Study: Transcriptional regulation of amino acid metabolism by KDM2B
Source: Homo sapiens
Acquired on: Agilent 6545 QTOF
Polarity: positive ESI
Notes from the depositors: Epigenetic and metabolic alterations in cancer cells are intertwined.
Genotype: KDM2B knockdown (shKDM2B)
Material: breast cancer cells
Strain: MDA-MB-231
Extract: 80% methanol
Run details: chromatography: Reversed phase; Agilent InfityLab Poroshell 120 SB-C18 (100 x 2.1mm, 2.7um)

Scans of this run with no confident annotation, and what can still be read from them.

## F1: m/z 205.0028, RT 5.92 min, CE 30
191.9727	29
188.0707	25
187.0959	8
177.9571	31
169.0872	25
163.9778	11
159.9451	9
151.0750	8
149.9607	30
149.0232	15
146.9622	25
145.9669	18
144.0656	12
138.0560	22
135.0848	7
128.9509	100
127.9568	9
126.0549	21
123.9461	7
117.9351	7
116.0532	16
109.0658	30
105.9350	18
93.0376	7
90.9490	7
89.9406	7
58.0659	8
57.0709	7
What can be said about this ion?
Likely inorganic or metal-containing ion.

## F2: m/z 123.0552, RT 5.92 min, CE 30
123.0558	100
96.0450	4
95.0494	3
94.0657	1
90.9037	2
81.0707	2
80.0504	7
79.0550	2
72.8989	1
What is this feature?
Likely Nicotinamide, NC(=O)c1cccnc1 or a close isomer (C6H6N2O, [M+H]+). Likely class: Pyridines and derivatives.
Peak formulas, by exact mass: 123.0558 C6H7N2O+ precursor | 96.0450 C5H6NO+ | 80.0504 C5H6N+
Possible structures for C6H6N2O [M+H]+ (probability): Nicotinamide, NC(=O)c1cccnc1 (0.44) | Isonicotinamide, NC(=O)c1ccncc1 (0.05) | other (0.51)

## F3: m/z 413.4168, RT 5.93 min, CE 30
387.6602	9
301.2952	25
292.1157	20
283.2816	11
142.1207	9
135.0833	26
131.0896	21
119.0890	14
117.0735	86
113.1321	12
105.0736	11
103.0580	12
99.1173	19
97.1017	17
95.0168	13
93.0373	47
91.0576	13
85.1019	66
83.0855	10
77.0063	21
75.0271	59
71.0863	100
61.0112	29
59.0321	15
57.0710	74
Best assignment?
Low-mass fragments fit 99.1173 C7H15+, 97.1017 C7H13+, 85.1019 C6H13+, 83.0855 C6H11+, 71.0863 C5H11+.

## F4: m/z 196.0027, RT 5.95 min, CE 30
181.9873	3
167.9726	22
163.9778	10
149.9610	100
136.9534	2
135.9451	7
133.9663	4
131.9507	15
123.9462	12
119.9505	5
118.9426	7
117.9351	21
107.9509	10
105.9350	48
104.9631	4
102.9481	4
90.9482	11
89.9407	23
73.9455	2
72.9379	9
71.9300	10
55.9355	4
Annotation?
Likely inorganic or metal-containing ion.

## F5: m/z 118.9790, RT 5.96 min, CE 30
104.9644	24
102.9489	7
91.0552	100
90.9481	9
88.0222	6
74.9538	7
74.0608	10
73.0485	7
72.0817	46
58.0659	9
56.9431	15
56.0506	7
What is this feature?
Likely inorganic or metal-containing ion. A better scan would help confirm this.

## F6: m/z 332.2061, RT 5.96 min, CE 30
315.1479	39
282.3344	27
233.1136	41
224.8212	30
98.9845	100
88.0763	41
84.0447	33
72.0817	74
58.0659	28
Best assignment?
Best ion formula, uncertain: C16H30NO6+. Much of the strong signal is not assigned to this ion.

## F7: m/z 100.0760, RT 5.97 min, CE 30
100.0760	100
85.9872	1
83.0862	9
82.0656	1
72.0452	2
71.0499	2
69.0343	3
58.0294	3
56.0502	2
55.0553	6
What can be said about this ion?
Best ion formula, uncertain: C5H10NO+.
Peak formulas, by exact mass: 100.0760 C5H10NO+ precursor | 82.0656 C5H8N+ | 72.0452 C3H6NO+ | 71.0499 C4H7O+ | 69.0343 C4H5O+ | 58.0294 C2H4NO+ | 56.0502 C3H6N+ | 55.0553 C4H7+

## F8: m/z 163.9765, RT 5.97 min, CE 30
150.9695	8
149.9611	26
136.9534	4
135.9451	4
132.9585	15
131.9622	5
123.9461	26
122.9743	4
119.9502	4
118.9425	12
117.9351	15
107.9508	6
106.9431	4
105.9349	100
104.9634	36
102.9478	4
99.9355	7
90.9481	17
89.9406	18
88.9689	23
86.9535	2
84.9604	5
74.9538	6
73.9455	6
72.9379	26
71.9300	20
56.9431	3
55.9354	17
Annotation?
Likely inorganic or metal-containing ion.

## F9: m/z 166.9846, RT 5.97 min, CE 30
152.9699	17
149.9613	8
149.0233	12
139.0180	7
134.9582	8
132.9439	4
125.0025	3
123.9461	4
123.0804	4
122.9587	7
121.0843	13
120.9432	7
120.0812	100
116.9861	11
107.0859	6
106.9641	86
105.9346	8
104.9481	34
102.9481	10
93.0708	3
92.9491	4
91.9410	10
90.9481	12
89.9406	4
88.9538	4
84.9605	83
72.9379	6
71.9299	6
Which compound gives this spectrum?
Likely inorganic or metal-containing ion.

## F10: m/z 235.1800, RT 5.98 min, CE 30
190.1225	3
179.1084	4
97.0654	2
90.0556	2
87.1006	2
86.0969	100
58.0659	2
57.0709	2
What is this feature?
Likely formula C14H22N2O ([M+H]+, ion C14H23N2O+). A better scan would help confirm this.
Peak formulas, by exact mass: 86.0969 C5H12N+

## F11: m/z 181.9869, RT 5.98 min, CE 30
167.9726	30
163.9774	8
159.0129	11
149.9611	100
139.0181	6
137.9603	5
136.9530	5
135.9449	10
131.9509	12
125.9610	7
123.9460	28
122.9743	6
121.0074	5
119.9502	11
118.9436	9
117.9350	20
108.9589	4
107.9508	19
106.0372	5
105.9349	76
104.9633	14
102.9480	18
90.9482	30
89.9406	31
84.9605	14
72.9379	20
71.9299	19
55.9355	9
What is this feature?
Likely inorganic or metal-containing ion.

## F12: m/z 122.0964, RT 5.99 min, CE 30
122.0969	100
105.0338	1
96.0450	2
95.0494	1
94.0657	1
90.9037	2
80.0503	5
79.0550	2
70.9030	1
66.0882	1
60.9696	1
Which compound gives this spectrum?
Composition C8H12N+; not identified further.

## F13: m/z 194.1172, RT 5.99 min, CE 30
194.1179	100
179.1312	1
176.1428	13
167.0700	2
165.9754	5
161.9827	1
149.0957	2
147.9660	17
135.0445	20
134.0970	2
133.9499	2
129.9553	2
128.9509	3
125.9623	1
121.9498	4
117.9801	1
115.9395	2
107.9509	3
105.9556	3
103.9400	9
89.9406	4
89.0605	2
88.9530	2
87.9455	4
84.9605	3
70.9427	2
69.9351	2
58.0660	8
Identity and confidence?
Best ion formula, uncertain: C11H16NO2+. A better scan would help confirm this.

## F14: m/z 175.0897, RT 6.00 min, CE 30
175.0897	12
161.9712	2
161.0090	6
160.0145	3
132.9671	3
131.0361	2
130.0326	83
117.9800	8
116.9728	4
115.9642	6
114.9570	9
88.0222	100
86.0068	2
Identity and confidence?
Likely formula C7H14N2OS ([M+H]+, ion C7H15N2OS+).
Peak formulas, by exact mass: 175.0897 C7H15N2OS+ precursor | 130.0326 C5H8NOS+ | 88.0222 C3H6NS+
Possible structures for C7H14N2OS [M+H]+ (probability): N,N-dimethylmorpholine-4-carbothioamide, CN(C)C(=S)N1CCOCC1 (0.37) | other (0.63)

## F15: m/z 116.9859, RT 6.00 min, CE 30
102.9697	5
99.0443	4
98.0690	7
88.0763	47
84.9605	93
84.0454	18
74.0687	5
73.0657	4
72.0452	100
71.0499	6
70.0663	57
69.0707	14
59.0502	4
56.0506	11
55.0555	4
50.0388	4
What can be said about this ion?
Losses from the precursor: CH4O to 84.9605.

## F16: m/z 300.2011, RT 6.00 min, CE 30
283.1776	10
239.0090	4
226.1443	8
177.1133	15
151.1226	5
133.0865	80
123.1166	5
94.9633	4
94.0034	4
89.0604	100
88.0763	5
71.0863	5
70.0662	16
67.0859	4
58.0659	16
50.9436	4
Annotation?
[M+NH4]+ of C12H26O7, probably Hexaethylene glycol, OCCOCCOCCOCCOCCOCCO. Likely class: Organooxygen compounds.
Peak formulas, by exact mass: 133.0865 C6H13O3+ (*CCOCCOCCO) | 123.1166 C9H15+ | 89.0604 C4H9O2+ (*CCOCCO) | 71.0863 C5H11+
Possible structures for C12H26O7 [M+NH4]+ (probability): Hexaethylene glycol, OCCOCCOCCOCCOCCOCCO (0.84) | other (0.16)

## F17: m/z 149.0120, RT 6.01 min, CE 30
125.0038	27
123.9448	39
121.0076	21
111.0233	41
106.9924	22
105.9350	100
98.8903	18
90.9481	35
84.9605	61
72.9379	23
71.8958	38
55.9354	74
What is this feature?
Likely inorganic or metal-containing ion.

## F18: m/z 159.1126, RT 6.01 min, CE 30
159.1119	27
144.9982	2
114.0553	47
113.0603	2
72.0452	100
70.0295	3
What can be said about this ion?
Tentatively N,N-dimethylmorpholine-4-carboxamide, CN(C)C(=O)N1CCOCC1 or a related isomer (C7H14N2O2, [M+H]+).
Peak formulas, by exact mass: 159.1119 C7H15N2O2+ precursor | 114.0553 C5H8NO2+ | 72.0452 C3H6NO+
Possible structures for C7H14N2O2 [M+H]+ (probability): N,N-dimethylmorpholine-4-carboxamide, CN(C)C(=O)N1CCOCC1 (0.40) | other (0.60)

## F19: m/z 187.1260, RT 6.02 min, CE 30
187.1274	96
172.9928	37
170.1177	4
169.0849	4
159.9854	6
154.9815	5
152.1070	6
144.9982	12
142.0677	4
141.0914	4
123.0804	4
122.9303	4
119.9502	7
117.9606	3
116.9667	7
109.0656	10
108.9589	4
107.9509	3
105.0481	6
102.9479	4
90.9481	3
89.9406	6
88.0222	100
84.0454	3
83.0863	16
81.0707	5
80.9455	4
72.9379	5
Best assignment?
Likely formula C9H18N2S ([M+H]+, ion C9H19N2S+).
Peak formulas, by exact mass: 187.1274 C9H19N2S+ precursor | 105.0481 C3H9N2S+ | 88.0222 C3H6NS+ | 83.0863 C6H11+ | 81.0707 C6H9+
Possible structures for C9H18N2S [M+H]+ (probability): 3-cyclohexyl-1,1-dimethylthiourea, CN(C)C(=S)NC1CCCCC1 (0.45) | other (0.55)
